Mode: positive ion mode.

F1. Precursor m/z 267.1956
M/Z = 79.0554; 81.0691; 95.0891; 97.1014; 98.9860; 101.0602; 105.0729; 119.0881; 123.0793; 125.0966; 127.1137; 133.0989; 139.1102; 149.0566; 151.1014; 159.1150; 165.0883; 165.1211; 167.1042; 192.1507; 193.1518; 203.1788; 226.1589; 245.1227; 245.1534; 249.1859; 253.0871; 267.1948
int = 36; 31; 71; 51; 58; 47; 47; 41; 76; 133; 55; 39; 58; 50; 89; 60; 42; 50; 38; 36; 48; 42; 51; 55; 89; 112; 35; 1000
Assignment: The ion is C16H27O3+. Eluted at 226 s.

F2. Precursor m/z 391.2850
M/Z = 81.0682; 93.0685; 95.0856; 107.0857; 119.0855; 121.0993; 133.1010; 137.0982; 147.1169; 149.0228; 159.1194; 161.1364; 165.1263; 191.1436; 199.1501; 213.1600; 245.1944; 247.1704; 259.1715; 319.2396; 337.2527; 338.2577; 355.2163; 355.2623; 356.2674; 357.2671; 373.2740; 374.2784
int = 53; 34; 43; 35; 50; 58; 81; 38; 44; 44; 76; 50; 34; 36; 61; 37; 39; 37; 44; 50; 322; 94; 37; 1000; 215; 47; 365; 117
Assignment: Likely cholic acid, CC(CCC(=O)O)C1CCC2C3C(O)CC4CC(O)CCC4(C)C3CC(O)C12C or a close isomer (C24H40O5, [M+H-H2O]+). Likely class: Steroids and steroid derivatives. Estimated probability 0.73. Eluted at 236 s.
Candidates, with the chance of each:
- Apocholic acid, CC(CCC(=O)O)C1CCC2=C3CCC4CC(O)CCC4(C)C3CC(O)C21C as [M+H]+: 30%
- cholic acid, CC(CCC(=O)O)C1CCC2C3C(O)CC4CC(O)CCC4(C)C3CC(O)C12C as [M+H-H2O]+: 17%
- 3a,7k-chenodeoxy-cholic-acid, CC(CCC(=O)O)C1CCC2C3C(=O)CC4CC(O)CCC4(C)C3CCC12C as [M+H]+: 8%
- 3beta-Hydroxy-11-oxo-5beta-cholan-24-oic Acid, CC(CCC(=O)O)C1CCC2C3CCC4CC(O)CCC4(C)C3C(=O)CC12C as [M+H]+: 6%
- other: 39%
Fragment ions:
- 95.0856 C7H11+
- 119.0855 C9H11+
- 133.1010 C10H13+
- 147.1169 C11H15+
- 149.0228 C8H5O3+
- 337.2527 C24H33O+ (3 H2O lost)
- 355.2623 C24H35O2+ (2 H2O lost)
- 373.2740 C24H37O3+ (H2O lost)

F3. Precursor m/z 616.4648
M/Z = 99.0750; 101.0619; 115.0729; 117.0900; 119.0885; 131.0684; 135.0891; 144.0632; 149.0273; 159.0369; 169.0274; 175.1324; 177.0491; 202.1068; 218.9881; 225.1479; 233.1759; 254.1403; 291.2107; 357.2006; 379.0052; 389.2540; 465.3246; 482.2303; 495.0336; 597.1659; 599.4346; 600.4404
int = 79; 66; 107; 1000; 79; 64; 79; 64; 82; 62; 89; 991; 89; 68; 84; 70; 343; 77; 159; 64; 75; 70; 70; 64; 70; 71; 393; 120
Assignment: Best ion formula, uncertain: C30H66NO11+. This ion alone may not settle the call. Estimated probability 0.86. Eluted at 237 s.
Fragment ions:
- 117.0900 C6H13O2+
- 175.1324 C9H19O3+
- 202.1068 C9H16NO4+
- 225.1479 C13H21O3+
- 233.1759 C12H25O4+
- 254.1403 C13H20NO4+
- 291.2107 C22H27+
- 599.4346 C30H63O11+ (NH3 lost)

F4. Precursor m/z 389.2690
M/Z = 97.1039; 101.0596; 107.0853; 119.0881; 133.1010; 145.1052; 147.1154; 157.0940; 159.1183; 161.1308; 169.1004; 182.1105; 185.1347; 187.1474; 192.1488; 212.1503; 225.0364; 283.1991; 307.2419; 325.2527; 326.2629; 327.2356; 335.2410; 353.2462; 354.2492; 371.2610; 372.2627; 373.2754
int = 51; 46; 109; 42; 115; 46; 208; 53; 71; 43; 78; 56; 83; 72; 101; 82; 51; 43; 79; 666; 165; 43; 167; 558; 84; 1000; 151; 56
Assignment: The ion is C24H37O4+. This scan alone may not settle the call. Eluted at 244 s.

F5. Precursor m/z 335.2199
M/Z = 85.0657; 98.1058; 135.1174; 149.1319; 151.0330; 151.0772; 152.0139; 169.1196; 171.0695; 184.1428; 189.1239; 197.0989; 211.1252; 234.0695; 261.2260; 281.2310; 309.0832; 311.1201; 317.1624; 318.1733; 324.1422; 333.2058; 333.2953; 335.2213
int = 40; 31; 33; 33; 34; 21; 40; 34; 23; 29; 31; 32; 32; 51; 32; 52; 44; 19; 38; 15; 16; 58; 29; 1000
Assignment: The ion is C18H32NaO4+. This ion alone may not settle the call. Eluted at 243 s.

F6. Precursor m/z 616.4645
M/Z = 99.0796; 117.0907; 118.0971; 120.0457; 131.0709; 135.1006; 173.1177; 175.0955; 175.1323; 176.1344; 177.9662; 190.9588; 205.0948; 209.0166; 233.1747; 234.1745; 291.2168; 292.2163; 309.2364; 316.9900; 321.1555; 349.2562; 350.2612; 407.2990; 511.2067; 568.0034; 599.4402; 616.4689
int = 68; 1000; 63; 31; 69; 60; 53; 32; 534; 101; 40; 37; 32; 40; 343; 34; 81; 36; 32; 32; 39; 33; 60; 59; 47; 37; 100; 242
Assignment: Likely PPG (10), CC(O)COC(C)COC(C)COC(C)COC(C)COC(C)COC(C)COC(C)COC(C)COC(C)CO or a close isomer (C30H62O11, [M+NH4]+). Estimated probability 0.87. Eluted at 235 s.
Candidates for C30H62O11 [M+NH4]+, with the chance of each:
- PPG (10), CC(O)COC(C)COC(C)COC(C)COC(C)COC(C)COC(C)COC(C)COC(C)COC(C)CO: 44%
- CC(O)COC(C)COC(C)COC(C)COC(C)COCC(C)OCC(C)OCC(C)OCC(C)OCC(C)O: 10%
- other: 46%
Fragment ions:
- 99.0796 C6H11O+
- 117.0907 C6H13O2+
- 131.0709 C6H11O3+
- 135.1006 C6H15O3+
- 173.1177 C9H17O3+
- 175.1323 C9H19O3+
- 233.1747 C12H25O4+
- 291.2168 C15H31O5+
- 599.4402 C30H63O11+ (NH3 lost)
- 616.4689 C30H66NO11+ precursor

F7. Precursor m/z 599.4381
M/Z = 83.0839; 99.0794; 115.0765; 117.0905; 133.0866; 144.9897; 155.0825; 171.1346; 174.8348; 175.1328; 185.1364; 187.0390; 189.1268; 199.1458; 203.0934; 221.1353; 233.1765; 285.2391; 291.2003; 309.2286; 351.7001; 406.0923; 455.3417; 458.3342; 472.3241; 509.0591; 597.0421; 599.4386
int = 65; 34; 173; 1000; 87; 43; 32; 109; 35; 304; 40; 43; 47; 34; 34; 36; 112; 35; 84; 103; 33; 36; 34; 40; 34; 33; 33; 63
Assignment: [M+H]+ of C30H62O11; best candidate, uncertain: PPG (10), CC(O)COC(C)COC(C)COC(C)COC(C)COC(C)COC(C)COC(C)COC(C)COC(C)CO. Estimated probability 0.52. Eluted at 236 s.
Candidates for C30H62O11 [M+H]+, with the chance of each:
- PPG (10), CC(O)COC(C)COC(C)COC(C)COC(C)COC(C)COC(C)COC(C)COC(C)COC(C)CO: 52%
- CC(O)COC(C)COC(C)COC(C)COC(C)COCC(C)OCC(C)OCC(C)OCC(C)OCC(C)O: 19%
- other: 29%
Fragment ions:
- 117.0905 C6H13O2+
- 133.0866 C6H13O3+
- 175.1328 C9H19O3+
- 187.0390 C11H7O3+
- 189.1268 C13H17O+
- 309.2286 C15H33O6+
- 599.4386 C30H63O11+ precursor

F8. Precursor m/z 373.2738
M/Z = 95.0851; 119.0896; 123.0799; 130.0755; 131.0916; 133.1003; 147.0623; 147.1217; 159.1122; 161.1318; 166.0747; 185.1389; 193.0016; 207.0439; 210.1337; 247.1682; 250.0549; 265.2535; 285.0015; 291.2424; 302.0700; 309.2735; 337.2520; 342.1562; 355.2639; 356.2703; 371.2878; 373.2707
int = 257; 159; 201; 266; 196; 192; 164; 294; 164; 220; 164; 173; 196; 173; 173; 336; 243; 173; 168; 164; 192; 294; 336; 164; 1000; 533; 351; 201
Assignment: The ion is C24H37O3+. Much of the strong signal is not assigned to this ion. Eluted at 237 s.

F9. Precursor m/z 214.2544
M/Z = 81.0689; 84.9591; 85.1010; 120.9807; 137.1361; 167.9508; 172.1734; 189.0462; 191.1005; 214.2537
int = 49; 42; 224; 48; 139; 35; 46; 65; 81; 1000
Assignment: The ion is C14H32N+. This scan alone may not settle the call. Eluted at 249 s.

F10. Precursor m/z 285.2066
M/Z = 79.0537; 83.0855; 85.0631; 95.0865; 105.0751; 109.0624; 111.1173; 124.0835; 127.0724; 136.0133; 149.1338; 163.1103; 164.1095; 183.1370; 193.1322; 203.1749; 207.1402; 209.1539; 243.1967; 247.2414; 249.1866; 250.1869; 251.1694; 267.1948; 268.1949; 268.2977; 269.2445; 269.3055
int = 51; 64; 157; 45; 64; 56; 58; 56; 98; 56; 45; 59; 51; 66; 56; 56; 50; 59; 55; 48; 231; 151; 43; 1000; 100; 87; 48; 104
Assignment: Likely formula C16H28O4 ([M+H]+, ion C16H29O4+). Estimated probability 0.83. Eluted at 226 s.
Fragment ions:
- 79.0537 C6H7+
- 83.0855 C6H11+
- 95.0865 C7H11+ (C9H18O4 lost)
- 111.1173 C8H15+ (C8H14O4 lost)
- 183.1370 C11H19O2+ (C5H10O2 lost)
- 209.1539 C13H21O2+ (C3H8O2 lost)
- 243.1967 C14H27O3+ (C2H2O lost)
- 267.1948 C16H27O3+ (H2O lost)

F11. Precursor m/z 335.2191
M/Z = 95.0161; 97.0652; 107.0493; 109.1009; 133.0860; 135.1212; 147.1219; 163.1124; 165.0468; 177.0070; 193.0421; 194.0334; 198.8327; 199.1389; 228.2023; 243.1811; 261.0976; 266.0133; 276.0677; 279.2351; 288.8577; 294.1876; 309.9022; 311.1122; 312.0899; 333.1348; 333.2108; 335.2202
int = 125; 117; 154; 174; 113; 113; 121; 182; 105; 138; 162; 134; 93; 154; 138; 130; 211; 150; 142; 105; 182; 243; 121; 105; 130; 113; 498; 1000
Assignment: Fragments with one fitting formula: 109.1009 C8H13+, 97.0652 C6H9O+. Eluted at 238 s.

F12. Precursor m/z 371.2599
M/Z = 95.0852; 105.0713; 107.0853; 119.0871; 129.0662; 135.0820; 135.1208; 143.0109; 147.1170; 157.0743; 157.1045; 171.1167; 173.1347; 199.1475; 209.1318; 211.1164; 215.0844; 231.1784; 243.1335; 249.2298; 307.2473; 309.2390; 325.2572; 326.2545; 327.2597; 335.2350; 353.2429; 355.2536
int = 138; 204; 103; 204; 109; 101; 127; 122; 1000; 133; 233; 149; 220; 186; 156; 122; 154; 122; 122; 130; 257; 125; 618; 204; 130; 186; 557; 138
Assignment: Fragments with one fitting formula: 171.1167 C13H15+, 147.1170 C11H15+, 107.0853 C8H11+, 95.0852 C7H11+. Eluted at 242 s.

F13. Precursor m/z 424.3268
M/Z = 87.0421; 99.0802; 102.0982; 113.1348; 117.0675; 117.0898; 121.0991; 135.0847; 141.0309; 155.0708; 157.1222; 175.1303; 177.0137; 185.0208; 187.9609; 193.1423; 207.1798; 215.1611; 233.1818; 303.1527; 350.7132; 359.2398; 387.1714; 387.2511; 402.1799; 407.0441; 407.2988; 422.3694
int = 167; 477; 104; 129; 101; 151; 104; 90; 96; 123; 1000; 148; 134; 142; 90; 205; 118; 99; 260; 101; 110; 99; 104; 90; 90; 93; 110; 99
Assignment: Best ion formula, uncertain: C21H46NO7+. Estimated probability 0.70. Eluted at 233 s.
Fragment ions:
- 99.0802 C6H11O+
- 155.0708 C8H11O3+
- 157.1222 C9H17O2+
- 193.1423 C9H21O4+
- 407.2988 C21H43O7+ (NH3 lost)

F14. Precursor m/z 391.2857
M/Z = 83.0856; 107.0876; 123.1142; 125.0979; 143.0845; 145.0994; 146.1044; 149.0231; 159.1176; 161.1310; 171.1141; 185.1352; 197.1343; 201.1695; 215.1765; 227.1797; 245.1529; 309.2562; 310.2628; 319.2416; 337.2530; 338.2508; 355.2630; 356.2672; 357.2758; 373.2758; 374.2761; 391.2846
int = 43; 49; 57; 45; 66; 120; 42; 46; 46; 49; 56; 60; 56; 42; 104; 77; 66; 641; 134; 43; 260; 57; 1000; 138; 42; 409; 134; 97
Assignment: [M+H]+ of C24H38O4; best candidate, uncertain: 12-Ketolithocholic acid, CC(CCC(=O)O)C1CCC2C3CCC4CC(O)CCC4(C)C3CC(=O)C12C. Likely class: Steroids and steroid derivatives. Estimated probability 0.58. Eluted at 238 s.
Candidates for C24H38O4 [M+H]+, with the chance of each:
- 12-Ketolithocholic acid, CC(CCC(=O)O)C1CCC2C3CCC4CC(O)CCC4(C)C3CC(=O)C12C: 58%
- CC(CCC(=O)O)C1CCC2C3CCC4CCCCC4(C)C3C(=O)C(O)C12C: 7%
- 3beta-Hydroxy-11-oxo-5beta-cholan-24-oic Acid, CC(CCC(=O)O)C1CCC2C3CCC4CC(O)CCC4(C)C3C(=O)CC12C: 4%
- 3a,7k-chenodeoxy-cholic-acid, CC(CCC(=O)O)C1CCC2C3C(=O)CC4CC(O)CCC4(C)C3CCC12C: 4%
- 7beta-Hydroxy-12-oxo-5beta-cholan-24-oic Acid, CC(CCC(=O)O)C1CCC2C3C(O)CC4CCCCC4(C)C3CC(=O)C12C: 4%
- other: 23%
Fragment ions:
- 83.0856 C6H11+
- 143.0845 C11H11+
- 149.0231 C8H5O3+
- 159.1176 C12H15+
- 227.1797 C17H23+ (C7H16O4 lost)
- 245.1529 C16H21O2+ (C8H18O2 lost)
- 309.2562 C23H33+ (CH6O4 lost)
- 319.2416 C24H31+ (H8O4 lost)
- 337.2530 C24H33O+ (3 H2O lost)
- 355.2630 C24H35O2+ (2 H2O lost)
- 373.2758 C24H37O3+ (H2O lost)
- 391.2846 C24H39O4+ precursor

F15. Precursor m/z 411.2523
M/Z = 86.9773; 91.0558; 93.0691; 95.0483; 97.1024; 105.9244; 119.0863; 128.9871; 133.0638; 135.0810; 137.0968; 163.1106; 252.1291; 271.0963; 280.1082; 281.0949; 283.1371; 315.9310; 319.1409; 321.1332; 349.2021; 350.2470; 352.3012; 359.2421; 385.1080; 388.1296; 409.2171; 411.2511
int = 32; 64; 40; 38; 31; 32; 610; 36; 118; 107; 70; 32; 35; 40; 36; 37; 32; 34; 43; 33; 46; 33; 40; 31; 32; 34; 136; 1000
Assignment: Likely formula C24H36O4 ([M+Na]+, ion C24H36NaO4+). Likely class: Steroids and steroid derivatives. This ion alone may not settle the call. Estimated probability 0.78. Eluted at 244 s.
Fragment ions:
- 93.0691 C7H9+
- 95.0483 C6H7O+
- 119.0863 C9H11+
- 133.0638 C9H9O+
- 135.0810 C9H11O+
- 137.0968 C9H13O+
- 411.2511 C24H36NaO4+ precursor

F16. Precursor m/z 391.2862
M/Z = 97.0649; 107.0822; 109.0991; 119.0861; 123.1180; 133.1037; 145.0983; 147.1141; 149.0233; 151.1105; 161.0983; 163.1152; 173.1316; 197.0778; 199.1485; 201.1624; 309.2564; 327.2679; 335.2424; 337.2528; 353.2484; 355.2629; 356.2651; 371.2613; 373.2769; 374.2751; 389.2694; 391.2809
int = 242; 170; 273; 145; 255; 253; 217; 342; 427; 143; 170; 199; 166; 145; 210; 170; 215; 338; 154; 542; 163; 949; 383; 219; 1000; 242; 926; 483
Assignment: Best ion formula, uncertain: C24H39O4+. This scan alone may not settle the call. Eluted at 231 s.

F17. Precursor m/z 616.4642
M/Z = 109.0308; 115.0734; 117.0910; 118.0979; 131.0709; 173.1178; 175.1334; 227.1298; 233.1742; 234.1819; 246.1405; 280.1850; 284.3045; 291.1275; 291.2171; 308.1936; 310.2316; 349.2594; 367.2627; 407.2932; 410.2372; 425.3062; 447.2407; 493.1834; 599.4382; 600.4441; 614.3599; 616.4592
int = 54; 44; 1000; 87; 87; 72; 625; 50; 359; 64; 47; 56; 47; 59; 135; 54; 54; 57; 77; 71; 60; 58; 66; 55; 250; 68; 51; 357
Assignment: Tentatively PPG (10), CC(O)COC(C)COC(C)COC(C)COC(C)COC(C)COC(C)COC(C)COC(C)COC(C)CO or a related isomer (C30H62O11, [M+NH4]+). Estimated probability 0.58. Eluted at 236 s.
Candidates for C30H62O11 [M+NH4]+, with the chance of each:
- PPG (10), CC(O)COC(C)COC(C)COC(C)COC(C)COC(C)COC(C)COC(C)COC(C)COC(C)CO: 31%
- other: 69%
Fragment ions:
- 117.0910 C6H13O2+
- 131.0709 C6H11O3+
- 173.1178 C9H17O3+
- 175.1334 C9H19O3+
- 233.1742 C12H25O4+
- 291.2171 C15H31O5+
- 599.4382 C30H63O11+ (NH3 lost)
- 616.4592 C30H66NO11+ precursor

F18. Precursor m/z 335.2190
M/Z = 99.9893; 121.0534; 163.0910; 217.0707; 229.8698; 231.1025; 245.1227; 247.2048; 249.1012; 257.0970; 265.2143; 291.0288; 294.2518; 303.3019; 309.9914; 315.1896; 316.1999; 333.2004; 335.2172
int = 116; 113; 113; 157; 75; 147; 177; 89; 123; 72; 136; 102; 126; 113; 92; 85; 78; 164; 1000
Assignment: The ion is C18H32NaO4+. This ion alone may not settle the call. Eluted at 251 s.

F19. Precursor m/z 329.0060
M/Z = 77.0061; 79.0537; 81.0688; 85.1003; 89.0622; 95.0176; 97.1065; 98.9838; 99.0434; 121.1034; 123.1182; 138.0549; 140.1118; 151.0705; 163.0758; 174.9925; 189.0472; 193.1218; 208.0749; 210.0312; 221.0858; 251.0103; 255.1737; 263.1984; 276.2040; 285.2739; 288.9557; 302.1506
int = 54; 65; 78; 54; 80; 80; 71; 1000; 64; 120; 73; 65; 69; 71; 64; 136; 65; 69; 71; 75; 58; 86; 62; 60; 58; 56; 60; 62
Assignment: Fragments with one fitting formula: 85.1003 C6H13+, 79.0537 C6H7+. Eluted at 230 s.

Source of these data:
MS platform: maXis
Run type: blank
Method: RP C18 LC-MS/MS positive, maXis qTOF
Dataset: AMG 500 antibiotics 09222016
MassIVE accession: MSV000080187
